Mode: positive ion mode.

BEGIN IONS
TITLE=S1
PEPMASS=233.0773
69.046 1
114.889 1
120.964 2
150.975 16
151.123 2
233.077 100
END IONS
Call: The ion is C11H14NaO4+. This ion alone may not settle the call. RT = 0.4 min

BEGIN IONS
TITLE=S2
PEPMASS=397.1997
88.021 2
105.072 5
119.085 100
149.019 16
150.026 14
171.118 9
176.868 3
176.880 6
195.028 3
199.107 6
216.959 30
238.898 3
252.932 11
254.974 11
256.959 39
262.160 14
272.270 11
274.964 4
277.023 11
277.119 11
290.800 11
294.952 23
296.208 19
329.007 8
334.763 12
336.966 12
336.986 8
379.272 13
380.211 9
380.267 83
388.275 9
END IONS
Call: Tentative composition C24H29O5+. RT = 0.7 min

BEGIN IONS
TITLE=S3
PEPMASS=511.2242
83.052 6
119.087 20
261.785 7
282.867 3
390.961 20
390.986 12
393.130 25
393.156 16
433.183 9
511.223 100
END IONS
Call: Tentative composition C29H36O6P+. This ion alone may not settle the call. RT = 1.1 min

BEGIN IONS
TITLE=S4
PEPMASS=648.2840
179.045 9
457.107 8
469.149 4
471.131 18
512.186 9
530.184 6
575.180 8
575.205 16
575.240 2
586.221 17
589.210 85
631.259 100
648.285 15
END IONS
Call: Precursor loses NH3 to 631.259, C3H9N to 589.210. RT = 1.3 min

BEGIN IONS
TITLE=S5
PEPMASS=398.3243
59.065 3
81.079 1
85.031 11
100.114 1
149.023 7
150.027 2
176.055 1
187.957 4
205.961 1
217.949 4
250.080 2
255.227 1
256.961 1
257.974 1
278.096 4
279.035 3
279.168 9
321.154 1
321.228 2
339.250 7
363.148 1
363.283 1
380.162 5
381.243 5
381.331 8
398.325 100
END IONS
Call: Tentative composition C23H44NO4+. A better scan would help confirm this. RT = 1.4 min

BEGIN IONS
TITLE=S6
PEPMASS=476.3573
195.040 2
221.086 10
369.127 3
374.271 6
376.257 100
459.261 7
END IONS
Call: Tentative composition C23H51NNaO7+. This ion alone may not settle the call. RT = 1.4 min

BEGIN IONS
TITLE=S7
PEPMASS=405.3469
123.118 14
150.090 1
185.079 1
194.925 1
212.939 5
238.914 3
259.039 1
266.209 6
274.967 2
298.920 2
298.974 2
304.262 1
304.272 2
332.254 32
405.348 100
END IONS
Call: Tentative composition C25H45N2O2+. A better scan would help confirm this. RT = 1.6 min

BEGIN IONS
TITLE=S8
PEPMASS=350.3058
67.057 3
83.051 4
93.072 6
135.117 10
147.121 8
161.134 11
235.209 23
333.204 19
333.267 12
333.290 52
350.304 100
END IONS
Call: Tentative composition C22H40NO2+. A better scan would help confirm this. RT = 1.7 min

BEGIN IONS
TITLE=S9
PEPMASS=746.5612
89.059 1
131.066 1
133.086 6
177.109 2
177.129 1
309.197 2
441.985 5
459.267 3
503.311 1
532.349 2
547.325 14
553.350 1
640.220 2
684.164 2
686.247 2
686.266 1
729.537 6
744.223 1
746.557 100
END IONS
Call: Precursor loses NH3 to 729.537. Small ions: 89.059 C4H9O2+. RT = 1.9 min

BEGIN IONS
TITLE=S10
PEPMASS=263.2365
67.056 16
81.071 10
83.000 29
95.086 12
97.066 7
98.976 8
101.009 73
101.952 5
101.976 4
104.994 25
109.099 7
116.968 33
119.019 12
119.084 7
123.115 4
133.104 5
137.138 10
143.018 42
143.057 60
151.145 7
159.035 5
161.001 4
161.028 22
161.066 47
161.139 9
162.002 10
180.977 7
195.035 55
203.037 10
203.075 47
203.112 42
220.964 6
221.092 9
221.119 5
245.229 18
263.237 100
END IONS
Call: The ion is C18H31O+. A better scan would help confirm this. Some main peaks are unassigned, so the spectrum may be mixed. RT = 2.2 min

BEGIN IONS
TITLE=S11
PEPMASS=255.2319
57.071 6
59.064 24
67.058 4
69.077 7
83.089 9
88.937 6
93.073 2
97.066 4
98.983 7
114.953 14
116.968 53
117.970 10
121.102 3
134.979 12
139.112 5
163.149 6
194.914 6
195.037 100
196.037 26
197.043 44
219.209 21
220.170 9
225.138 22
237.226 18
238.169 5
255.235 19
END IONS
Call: Tentative composition C16H31O2+. A better scan would help confirm this. Some main peaks are unassigned, so the spectrum may be mixed. RT = 2.4 min

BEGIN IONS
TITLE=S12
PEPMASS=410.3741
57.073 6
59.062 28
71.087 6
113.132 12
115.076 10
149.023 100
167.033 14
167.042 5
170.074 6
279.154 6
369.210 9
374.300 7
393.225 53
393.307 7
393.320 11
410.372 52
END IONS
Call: Small ions: 115.076 C6H11O2+, 113.132 C8H17+. RT = 2.5 min

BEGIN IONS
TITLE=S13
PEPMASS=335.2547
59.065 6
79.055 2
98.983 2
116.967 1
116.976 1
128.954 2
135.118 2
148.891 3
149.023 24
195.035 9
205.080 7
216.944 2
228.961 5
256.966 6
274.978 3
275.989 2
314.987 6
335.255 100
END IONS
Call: Tentative composition C19H36NaO3+. This ion alone may not settle the call. RT = 2.5 min

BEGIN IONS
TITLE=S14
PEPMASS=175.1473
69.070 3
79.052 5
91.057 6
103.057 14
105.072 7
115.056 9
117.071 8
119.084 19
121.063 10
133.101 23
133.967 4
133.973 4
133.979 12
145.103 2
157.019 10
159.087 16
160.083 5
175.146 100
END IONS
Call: Precursor loses C3H6 to 133.101, C4H8 to 119.084. Small ions: 133.101 C10H13+, 69.070 C5H9+. RT = 2.7 min

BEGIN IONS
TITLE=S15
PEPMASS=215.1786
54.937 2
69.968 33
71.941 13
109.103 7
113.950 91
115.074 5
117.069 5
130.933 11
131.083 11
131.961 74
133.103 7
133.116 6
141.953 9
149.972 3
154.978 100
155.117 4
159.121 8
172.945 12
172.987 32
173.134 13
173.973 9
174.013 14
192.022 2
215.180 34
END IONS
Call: Tentative composition C16H23+. The call may need more than this one scan. Some main peaks are unassigned, so the spectrum may be mixed. RT = 2.7 min

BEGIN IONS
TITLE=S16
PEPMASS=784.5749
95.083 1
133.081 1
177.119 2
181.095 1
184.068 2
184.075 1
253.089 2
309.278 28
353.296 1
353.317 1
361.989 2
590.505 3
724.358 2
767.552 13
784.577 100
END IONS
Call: C40H82NO13+; most likely C40H78O13 as [M+NH4]+. No structure assigned. RT = 2.8 min.
Fragment ions: 309.278 = C20H37O2+ | 767.552 = C40H79O13+ | 784.577 = C40H82NO13+ precursor
Possible structures for C40H78O13 [M+NH4]+ (probability): CCCCCCCCC=CCCCCCCCC(=O)OCCOCCOCCOCCOCCOCCOCCOCCOCCOCCOCCO (in silico) 18% | something else 82%

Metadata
Organism: Mus musculus
Genotype: db/db diabetic
Method: positive ion mode
Health: diabetic
Material: Retina
Project: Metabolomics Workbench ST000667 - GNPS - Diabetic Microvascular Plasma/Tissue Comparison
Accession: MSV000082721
